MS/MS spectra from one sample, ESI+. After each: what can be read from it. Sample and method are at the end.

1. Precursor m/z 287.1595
strong (>30%): 130.050 [C5H8NO3+] 99.080 [C6H11O+] 147.076 [C5H11N2O3+] 129.066 [C5H9N2O2+] 123.080 [C8H11O+] 95.085 [C7H11+] 84.044 [C4H6NO+]
medium (5-30%): 141.091 [C8H13O2+] 158.118 [C8H16NO2+] 85.065 [C5H9O+] 86.096 [C5H12N+] 101.071 [C4H9N2O+] 81.070 [C6H9+] 83.060 [C4H7N2+] 198.124 84.081 [C5H10N+] 140.107 [C8H14NO+] 102.055 [C4H8NO2+] 287.160 [C13H23N2O5+ precursor] 269.149 [C13H21N2O4+ loss of H2O] 199.144 [C10H19N2O2+ loss of C3H4O3] 85.028 [C4H5O2+]
-> Likely formula C13H22N2O5 ([M+H]+, ion C13H23N2O5+). Retention time: 1.3 min.

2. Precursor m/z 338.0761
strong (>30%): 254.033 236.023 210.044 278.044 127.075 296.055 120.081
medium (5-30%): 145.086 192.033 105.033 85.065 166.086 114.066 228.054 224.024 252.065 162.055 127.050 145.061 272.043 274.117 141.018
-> Tentative formulas, best first: C12H13ClN7O3+, score 0.08. Small ions: 145.061 C5H9N2O3+, 127.075 C7H11O2+, 127.050 C5H7N2O2+, 120.081 C8H10N+, 114.066 C4H8N3O+, 85.065 C5H9O+. Commonly read as 120.081 (phenylalanine immonium), though other structures fit. Retention time: 1.2 min.

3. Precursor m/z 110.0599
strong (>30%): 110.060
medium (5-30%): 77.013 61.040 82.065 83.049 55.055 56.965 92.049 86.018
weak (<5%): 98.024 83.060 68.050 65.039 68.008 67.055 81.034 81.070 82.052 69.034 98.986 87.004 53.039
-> Ion formula C6H8NO+; adduct and structure open. Retention time: 1.3 min.

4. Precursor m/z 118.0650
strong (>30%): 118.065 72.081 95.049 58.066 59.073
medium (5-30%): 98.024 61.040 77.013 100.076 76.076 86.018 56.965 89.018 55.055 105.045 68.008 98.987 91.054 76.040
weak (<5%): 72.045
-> Tentative composition C8H8N+. Retention time: 1.2 min.

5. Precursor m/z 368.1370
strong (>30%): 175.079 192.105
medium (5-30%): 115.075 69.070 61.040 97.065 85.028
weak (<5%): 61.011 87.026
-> Tentative formulas, best first: C14H26NO8S+, score 0.56. Under C14H26NO8S+: fragments: 192.105 C8H18NO2S+, 175.079 C8H15O2S+, 115.075 C6H11O2+, 97.065 C6H9O+, 87.026 C4H7S+, 85.028 C4H5O2+, 69.070 C5H9+, 61.011 C2H5S+. Mass differences fit C6H8O6 to 192.105. Retention time: 1.2 min.

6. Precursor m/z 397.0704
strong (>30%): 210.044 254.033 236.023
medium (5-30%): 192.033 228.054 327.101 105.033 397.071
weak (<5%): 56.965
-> Tentative formulas, best first: C16H17N2O8S+, score 0.27. Retention time: 1.3 min.

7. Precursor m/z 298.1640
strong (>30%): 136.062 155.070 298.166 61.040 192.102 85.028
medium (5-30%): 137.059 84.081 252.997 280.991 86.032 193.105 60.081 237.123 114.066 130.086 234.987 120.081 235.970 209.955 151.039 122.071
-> Ion formula C15H24NO5+; adduct and structure open. A better scan would help confirm this. Retention time: 1.2 min.

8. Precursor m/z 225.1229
strong (>30%): 151.039 [C8H7O3+ loss of C3H10N2] 105.033 [C7H5O+] 179.068 114.066 166.086 [C9H12NO2+ loss of C2H5NO]
medium (5-30%): 225.124 [C11H17N2O3+ precursor] 207.077 81.070 [C6H9+] 208.170 161.107 [C10H13N2+ loss of CH2O2 + H2O] 179.082 [C9H11N2O2+ loss of C2H6O] 207.113 [C11H15N2O2+ loss of H2O] 147.092 [C9H11N2+ loss of C2H6O3] 134.096 [C9H12N+ loss of C2H5NO3] 137.060 [C8H9O2+ loss of C3H8N2O] 178.098 107.049 [C7H7O+] 121.065 [C8H9O+] 95.085 [C7H11+] 95.049 [C6H7O+] 97.065 [C6H9O+] 137.132 [C10H17+ loss of CN2O3]
-> Tentatively Butalbital, C=CCC1(CC(C)C)C(=O)NC(=O)NC1=O (C11H16N2O3, [M+H]+). Retention time: 1.2 min.
Candidates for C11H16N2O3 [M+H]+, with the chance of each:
- Butalbital, C=CCC1(CC(C)C)C(=O)NC(=O)NC1=O: 0.63
- Vinbarbital, CCC=C(C)C1(CC)C(=O)NC(=O)NC1=O: 0.15
- Talbutal, C=CCC1(C(C)CC)C(=O)NC(=O)NC1=O: 0.07
- not listed: 0.15

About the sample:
Species: Homo sapiens
Mass spectrometer: Q Exactive
Material: urine
Method: C18 RP-UHPLC, positive mode, Q Exactive
Title: IIN - Seed Urine Data
Tags: Urine, Diabetes, Human
